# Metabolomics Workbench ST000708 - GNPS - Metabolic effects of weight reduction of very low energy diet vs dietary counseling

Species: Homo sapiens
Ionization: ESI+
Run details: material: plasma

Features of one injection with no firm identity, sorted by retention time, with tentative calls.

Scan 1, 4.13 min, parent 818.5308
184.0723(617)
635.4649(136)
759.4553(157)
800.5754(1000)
Ion formula probably C44H78NNaO9P+. This ion alone may not settle the call.

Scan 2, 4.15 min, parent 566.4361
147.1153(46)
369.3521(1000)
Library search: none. Ranked ion formulas (unconfirmed): C32H60N3O3S+ 0.17.

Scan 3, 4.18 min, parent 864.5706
184.0721(19)
680.5037(7)
681.5037(103)
805.4998(121) <C43H75NaO10P+>
805.5454(15)
846.5631(18) <C46H82NNaO9P+>
846.5839(22)
861.7964(10)
864.5701(1000) <precursor>
Ion formula probably C46H84NNaO10P+. Class: Glycerophospholipids.

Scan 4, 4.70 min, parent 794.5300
611.4651(183)
735.4572(337) <C39H69NaO9P+>
794.5317(1000) <precursor>
Likely the lipid PC 34:3;O (C42H78NO9P, [M+Na]+).

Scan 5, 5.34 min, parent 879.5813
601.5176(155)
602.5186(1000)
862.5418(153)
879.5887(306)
Ion formula probably C45H85NO13P+. What was isolated is the M+1 isotope of that ion.

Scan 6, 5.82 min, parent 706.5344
184.0733(1000) <C5H15NO4P+>
185.0760(435)
186.0770(344) <C8H12NO4+>
187.0805(48)
Tentatively the lipid PC 30:0 (C38H76NO8P, [M+H]+). This scan alone may not settle the call.

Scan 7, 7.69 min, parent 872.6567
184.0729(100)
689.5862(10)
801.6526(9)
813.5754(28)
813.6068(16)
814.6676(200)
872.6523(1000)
Ion formula probably C50H92NNaO7P+. This scan alone may not settle the call.

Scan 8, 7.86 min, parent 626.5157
369.3526(1000) <C27H45+>
383.3162(57) <C23H43O4+>
437.3630(81) <C27H49O4+>
591.5262(208)
Ion formula probably C40H68NO4+.

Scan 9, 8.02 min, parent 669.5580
147.1140(21)
175.1505(28)
257.2304(34)
301.2121(71) <C18H30NaO2+>
311.2516(34)
312.2610(29)
369.3516(516) <C27H45+>
370.3499(32)
669.5594(1000) <precursor>
Tentatively the lipid CE 18:3 (C45H74O2, [M+Na]+).

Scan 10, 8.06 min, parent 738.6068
369.3509(680) <C27H45+>
370.3532(39)
439.3077(45)
465.3199(41)
465.3526(83)
577.5220(136)
703.5687(38) <C47H75O4+>
721.5750(39) <C47H77O5+>
738.6004(1000) <precursor>
Ion formula probably C47H80NO5+. Class: Steroids and steroid derivatives. This scan alone may not settle the call.

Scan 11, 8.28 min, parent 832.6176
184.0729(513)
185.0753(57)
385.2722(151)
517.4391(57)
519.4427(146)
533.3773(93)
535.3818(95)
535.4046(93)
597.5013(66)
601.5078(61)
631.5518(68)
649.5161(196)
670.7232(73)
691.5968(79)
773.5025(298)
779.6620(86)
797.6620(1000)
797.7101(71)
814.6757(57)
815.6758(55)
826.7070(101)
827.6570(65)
Ion formula probably C47H88NNaO7P+. This ion alone may not settle the call.

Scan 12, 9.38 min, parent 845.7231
179.1406(23)
277.2168(75) <C18H29O2+>
551.5052(350) <C35H67O4+>
589.4831(541) <C37H65O5+>
758.5593(35)
845.7232(1000) <precursor>
Ion formula probably C53H97O7+.

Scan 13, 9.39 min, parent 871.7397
179.1428(37) <C12H19O+>
277.2163(112) <C18H29O2+>
577.5192(303) <C37H69O4+>
589.4827(314) <C37H65O5+>
615.4983(437) <C39H67O5+>
871.7393(1000) <precursor>
Ion formula probably C55H99O7+.

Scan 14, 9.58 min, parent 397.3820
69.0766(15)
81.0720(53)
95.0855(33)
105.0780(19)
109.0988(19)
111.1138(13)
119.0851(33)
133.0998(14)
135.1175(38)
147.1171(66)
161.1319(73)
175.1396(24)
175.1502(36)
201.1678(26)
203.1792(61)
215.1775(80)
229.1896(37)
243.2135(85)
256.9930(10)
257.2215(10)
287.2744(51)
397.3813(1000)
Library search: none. No formula scored well. Fragments with one fitting formula: 161.1319 C12H17+, 147.1171 C11H15+, 135.1175 C10H15+, 119.0851 C9H11+, 95.0855 C7H11+.

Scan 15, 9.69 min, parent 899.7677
179.1418(13) <C12H19O+>
277.2167(38) <C18H29O2+>
577.5173(17) <C37H69O4+>
589.4756(8)
589.4961(10)
601.5211(7) <C39H69O4+>
603.5438(6)
605.5520(105) <C39H73O4+>
611.8796(5)
615.4980(101) <C39H67O5+>
617.5161(116) <C39H69O5+>
643.5261(51) <C41H71O5+>
882.7446(9)
899.7633(1000) <precursor>
Ion formula probably C57H103O7+.

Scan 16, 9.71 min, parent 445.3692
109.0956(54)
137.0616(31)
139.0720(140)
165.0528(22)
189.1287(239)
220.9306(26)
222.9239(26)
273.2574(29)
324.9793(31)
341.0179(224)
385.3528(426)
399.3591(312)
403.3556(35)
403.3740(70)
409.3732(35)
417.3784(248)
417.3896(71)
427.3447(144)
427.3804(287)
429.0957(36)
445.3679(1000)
Ion formula probably C29H49O3+. The call may need more than this one scan.

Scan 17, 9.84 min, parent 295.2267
55.0217(61)
55.0573(112)
81.0689(144) <C6H9+>
83.0508(77)
95.0844(58) <C7H11+>
97.0295(56)
97.0990(53)
125.0934(75)
133.1012(66) <C10H13+>
151.1113(76) <C10H15O+>
153.1266(62) <C10H17O+>
161.0949(54) <C11H13O+>
163.1544(96)
167.1063(735) <C10H15O2+>
179.1471(120)
231.2054(87)
241.1898(150)
249.2184(135)
249.2516(118)
259.2104(161)
277.2177(1000) <C18H29O2+>
295.2281(281) <precursor>
C18H31O3+; most likely C18H30O3 as [M+H]+. No structure assigned.

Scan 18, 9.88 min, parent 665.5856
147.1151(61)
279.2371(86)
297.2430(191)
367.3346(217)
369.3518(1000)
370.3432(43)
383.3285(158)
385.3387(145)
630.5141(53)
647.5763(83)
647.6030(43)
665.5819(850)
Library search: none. Ranked ion formulas (unconfirmed): C45H77O3+ 0.86. Top candidate: [M+H]+ of C45H76O3. Under C45H77O3+: main product ions: 647.5763 C45H75O2+, 383.3285 C27H43O+, 369.3518 C27H45+, 367.3346 C27H43+, 297.2430 C18H33O3+.

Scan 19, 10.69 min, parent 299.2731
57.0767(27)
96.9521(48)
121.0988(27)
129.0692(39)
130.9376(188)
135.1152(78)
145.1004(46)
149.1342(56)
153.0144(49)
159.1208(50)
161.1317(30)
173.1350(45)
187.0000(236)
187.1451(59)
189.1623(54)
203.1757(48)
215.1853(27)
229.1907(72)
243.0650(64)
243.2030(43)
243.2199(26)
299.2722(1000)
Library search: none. No formula scored well. Fragments with one fitting formula: 161.1317 C12H17+, 145.1004 C11H13+, 129.0692 C10H9+.

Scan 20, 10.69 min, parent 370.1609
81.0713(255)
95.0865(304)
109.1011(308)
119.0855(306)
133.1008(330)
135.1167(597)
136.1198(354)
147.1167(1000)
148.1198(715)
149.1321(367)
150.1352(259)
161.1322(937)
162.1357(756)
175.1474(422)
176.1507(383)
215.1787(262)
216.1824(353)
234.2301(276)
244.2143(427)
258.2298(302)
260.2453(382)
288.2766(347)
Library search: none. No formula scored well. Fragments with one fitting formula: 161.1322 C12H17+, 149.1321 C11H17+, 147.1167 C11H15+, 135.1167 C10H15+, 133.1008 C10H13+, 119.0855 C9H11+, 109.1011 C8H13+, 95.0865 C7H11+.

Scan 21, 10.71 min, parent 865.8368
551.5032(77) <C35H67O4+>
552.5048(129)
563.5029(142)
564.5059(270)
565.5182(436) <C36H69O4+>
566.5234(889)
577.5200(308)
578.5234(654)
580.5390(83)
591.5359(438)
592.5389(1000)
605.5529(64)
606.5560(190)
Ion formula probably C54H109N2O5+. This ion alone may not settle the call.

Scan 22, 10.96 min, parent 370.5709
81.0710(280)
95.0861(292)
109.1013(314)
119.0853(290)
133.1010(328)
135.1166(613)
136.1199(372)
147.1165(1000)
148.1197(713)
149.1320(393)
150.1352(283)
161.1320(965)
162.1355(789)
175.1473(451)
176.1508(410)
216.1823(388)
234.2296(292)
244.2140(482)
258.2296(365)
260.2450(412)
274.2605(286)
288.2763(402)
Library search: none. No formula scored well. Fragments with one fitting formula: 161.1320 C12H17+, 149.1320 C11H17+, 147.1165 C11H15+, 135.1166 C10H15+, 133.1010 C10H13+, 119.0853 C9H11+, 109.1013 C8H13+, 95.0861 C7H11+.
